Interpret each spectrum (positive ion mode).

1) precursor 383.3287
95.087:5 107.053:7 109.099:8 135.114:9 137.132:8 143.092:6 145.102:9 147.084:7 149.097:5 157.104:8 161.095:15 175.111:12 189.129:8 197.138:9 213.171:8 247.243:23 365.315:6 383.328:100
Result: The ion is C27H43O+. This scan alone may not settle the call. Observed at 543 s.

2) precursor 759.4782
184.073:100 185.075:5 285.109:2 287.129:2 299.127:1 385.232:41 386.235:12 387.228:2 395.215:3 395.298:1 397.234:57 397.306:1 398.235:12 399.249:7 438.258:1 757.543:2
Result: Tentative composition C39H74KN2NaO6P+. This ion alone may not settle the call. Observed at 472 s.

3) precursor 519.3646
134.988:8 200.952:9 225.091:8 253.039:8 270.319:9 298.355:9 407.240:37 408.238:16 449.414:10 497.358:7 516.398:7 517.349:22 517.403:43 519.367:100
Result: Tentative composition C29H52NaO6+. This scan alone may not settle the call. Observed at 520 s.

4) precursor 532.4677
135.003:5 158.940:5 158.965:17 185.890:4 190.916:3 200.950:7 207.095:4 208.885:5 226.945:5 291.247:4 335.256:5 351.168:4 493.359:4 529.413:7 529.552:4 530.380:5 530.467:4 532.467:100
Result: Tentative composition C34H62NO3+. This scan alone may not settle the call. Observed at 536 s.

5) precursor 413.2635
95.089:8 107.087:10[C8H11+] 135.117:9[C10H15+] 145.103:8 147.117:11[C11H15+] 157.100:13[C12H13+] 159.118:14[C12H15+] 171.006:10 175.113:18[C12H15O+] 189.016:50 211.148:7[C16H19+] 225.163:8 253.188:11 301.140:70[C16H22NaO4+] 302.141:7 379.328:16 397.342:20 413.264:100[C24H38NaO4+ (precursor)]
Result: [M+Na]+ of C24H38O4; a weak lead is Dioctyl Phthalate, CCCCCCCCOC(=O)c1ccccc1C(=O)OCCCCCCCC or something close to it. Class: Benzene and substituted derivatives. (p = 0.56). Observed at 492 s.
Ranked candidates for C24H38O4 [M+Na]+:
- Dioctyl Phthalate, CCCCCCCCOC(=O)c1ccccc1C(=O)OCCCCCCCC (56%)
- Diisooctyl phthalate, CC(C)CCCCCOC(=O)c1ccccc1C(=O)OCCCCCC(C)C (9%)
- CCCCCCC(C)OC(=O)c1ccccc1C(=O)OC(C)CCCCCC (6%)
- other (29%)

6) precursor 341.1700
171.005:5 189.011:3 245.077:100[C12H14NaO4+ loss of C7H12] 246.082:14 247.086:2 263.091:1 286.098:1 341.167:17
Result: [M+Na]+ of C19H26O4; a weak lead is CCCCOC(=O)c1ccccc1C(=O)OC1(C)CCCCC1 or something close to it. (p = 0.50). Observed at 416 s.
Ranked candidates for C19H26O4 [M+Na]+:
- CCCCOC(=O)c1ccccc1C(=O)OC1(C)CCCCC1 (42%)
- CC(C)COC(=O)c1ccccc1C(=O)OC1(C)CCCCC1 (11%)
- CCCCOC(=O)c1ccccc1C(=O)OC(C)C1CCCC1 (7%)
- other (40%)

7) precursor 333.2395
148.963:4 149.024:100[C8H5O3+] 149.063:5 150.025:17 161.101:4
Result: Tentative composition C21H33O3+. This scan alone may not settle the call. (p = 0.77). Observed at 442 s.

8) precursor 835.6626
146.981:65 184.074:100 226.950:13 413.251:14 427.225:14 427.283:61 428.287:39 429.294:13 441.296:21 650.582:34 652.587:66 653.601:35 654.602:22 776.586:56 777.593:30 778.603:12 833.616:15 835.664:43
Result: A weak lead: SM 44:4;O3, C49H93N2O7P, [M+H-H2O]+. Observed at 506 s.

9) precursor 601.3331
98.988:4 154.986:2 155.013:13 173.019:2 261.038:5 267.265:5 285.281:3 297.237:2 301.103:2 301.148:2 317.064:2 321.213:2 321.242:4[C20H33O3+] 327.158:2 335.075:3 341.303:100[C21H41O3+] 342.304:23 343.309:4
Result: Probably LPI 18:0, C27H53O12P, as [M+H]+. (p = 0.76). Observed at 400 s.

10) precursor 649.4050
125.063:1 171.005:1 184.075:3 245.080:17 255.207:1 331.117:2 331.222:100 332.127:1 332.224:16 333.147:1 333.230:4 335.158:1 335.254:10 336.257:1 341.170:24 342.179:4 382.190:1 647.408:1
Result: The ion is C40H57O7+. This scan alone may not settle the call. Some main peaks are unassigned, so the spectrum may be mixed. Observed at 423 s.

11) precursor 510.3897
104.109:70 105.112:5 125.001:21[C2H6O4P+] 155.005:1 155.067:2 175.150:2 184.073:100[C5H15NO4P+] 185.076:5 199.043:1 215.175:2 240.099:1 243.122:1 339.288:4 395.298:2 492.380:1 507.328:15 508.327:6 510.388:21[C26H57NO6P+ (precursor)]
Result: C26H57NO6P+; most likely C26H56NO6P as [M+H]+. No structure assigned. This scan alone may not settle the call. (p = 0.82). Observed at 394 s.

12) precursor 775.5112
171.007:1 184.073:28 185.078:2 287.126:3 301.139:3 397.229:3 399.248:100[C23H36NaO4+] 400.252:27 401.257:4 440.274:2
Result: Tentative composition C46H72NaO8+. (p = 0.74). Observed at 482 s.

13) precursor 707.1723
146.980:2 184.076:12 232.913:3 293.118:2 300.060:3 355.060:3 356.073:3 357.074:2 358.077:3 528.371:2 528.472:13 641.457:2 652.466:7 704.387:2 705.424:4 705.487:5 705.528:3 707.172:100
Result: Reads as siloxane background ion. This scan alone may not settle the call. (p = 0.93). Observed at 513 s.

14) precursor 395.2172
129.069:3 131.084:3 147.116:4 159.118:5 161.131:3 173.130:4 184.073:10 185.125:4 189.015:100[C8H6NaO4+] 190.020:6 227.169:3 239.185:3 285.059:4 285.108:30[C15H18NaO4+] 286.112:3 299.120:5 327.231:3 395.221:15[C23H32NaO4+ (precursor)]
Result: Tentative composition C23H32NaO4+. (p = 0.65). Observed at 462 s.

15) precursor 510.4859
96.077:2 125.029:2 208.218:2 224.233:14 225.240:3 236.172:2 236.237:100[C16H30N+] 237.242:19 254.187:2 254.245:13[C16H32NO+] 255.251:4 264.264:4 283.259:3 462.459:2 469.309:2 507.406:2 508.409:2 508.581:8
Result: A weak lead: Cer 32:1;O2, C32H63NO3, [M+H]+. This scan alone may not settle the call. (p = 0.70). Observed at 537 s.

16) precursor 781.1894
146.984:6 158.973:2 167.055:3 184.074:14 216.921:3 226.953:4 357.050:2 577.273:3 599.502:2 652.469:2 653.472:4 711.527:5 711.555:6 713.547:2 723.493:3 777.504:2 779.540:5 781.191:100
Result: Reads as siloxane background ion. This scan alone may not settle the call. (p = 0.93). Observed at 536 s.

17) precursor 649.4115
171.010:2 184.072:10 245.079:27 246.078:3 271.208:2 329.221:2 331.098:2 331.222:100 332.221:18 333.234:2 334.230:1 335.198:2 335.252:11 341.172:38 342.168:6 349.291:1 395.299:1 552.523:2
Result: The ion is C40H57O7+. This scan alone may not settle the call. Some main peaks are unassigned, so the spectrum may be mixed. Observed at 422 s.

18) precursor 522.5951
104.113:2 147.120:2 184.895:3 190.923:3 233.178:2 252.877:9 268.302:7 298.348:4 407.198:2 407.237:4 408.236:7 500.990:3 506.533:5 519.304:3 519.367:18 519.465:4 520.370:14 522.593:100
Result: Tentative composition C36H76N+. This scan alone may not settle the call. Observed at 519 s.

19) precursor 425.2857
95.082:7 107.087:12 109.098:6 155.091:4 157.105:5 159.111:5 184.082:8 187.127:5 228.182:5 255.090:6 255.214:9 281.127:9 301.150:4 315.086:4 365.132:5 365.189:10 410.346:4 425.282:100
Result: Tentative composition C22H42NaO6+. This ion alone may not settle the call. Observed at 443 s.

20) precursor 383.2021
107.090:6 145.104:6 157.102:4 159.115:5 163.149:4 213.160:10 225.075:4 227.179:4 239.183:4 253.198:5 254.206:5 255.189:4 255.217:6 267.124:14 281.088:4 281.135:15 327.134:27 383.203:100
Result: Tentative composition C18H32NaO7+. Observed at 384 s.

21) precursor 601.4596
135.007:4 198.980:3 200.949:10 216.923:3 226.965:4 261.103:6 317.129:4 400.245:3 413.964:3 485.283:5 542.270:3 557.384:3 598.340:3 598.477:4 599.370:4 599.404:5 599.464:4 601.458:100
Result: The ion is C36H66KO4+. This ion alone may not settle the call. Observed at 501 s.

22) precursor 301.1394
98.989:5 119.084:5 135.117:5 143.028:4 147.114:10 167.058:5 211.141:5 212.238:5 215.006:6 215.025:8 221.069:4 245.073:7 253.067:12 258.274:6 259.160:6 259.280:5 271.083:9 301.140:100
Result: Tentative composition C16H22NaO4+. This scan alone may not settle the call. Observed at 381 s.

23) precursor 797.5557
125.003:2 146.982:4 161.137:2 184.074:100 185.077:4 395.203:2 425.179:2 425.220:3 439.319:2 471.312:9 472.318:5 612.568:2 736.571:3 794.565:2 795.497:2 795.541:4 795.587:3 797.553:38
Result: A weak lead: PC 36:5;O, C44H78NO9P, [M+H]+. The selected precursor is its M+1 isotope peak. (p = 0.58). Observed at 463 s.

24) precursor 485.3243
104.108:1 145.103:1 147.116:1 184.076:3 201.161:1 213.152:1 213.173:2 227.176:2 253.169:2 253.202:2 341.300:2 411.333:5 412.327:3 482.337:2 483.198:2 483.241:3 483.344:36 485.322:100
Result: Tentative composition C30H45O5+. This scan alone may not settle the call. Observed at 388 s.

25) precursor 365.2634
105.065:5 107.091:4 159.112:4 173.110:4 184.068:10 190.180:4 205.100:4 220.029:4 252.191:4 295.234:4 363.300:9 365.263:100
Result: Tentative composition C20H38NaO4+. This ion alone may not settle the call. Observed at 426 s.

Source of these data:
Source given for the study: animalia
Instrument: maXis
Preparation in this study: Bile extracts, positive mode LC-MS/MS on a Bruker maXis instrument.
Material: bile
Method: positive mode LC-MS/MS, maXis
Title: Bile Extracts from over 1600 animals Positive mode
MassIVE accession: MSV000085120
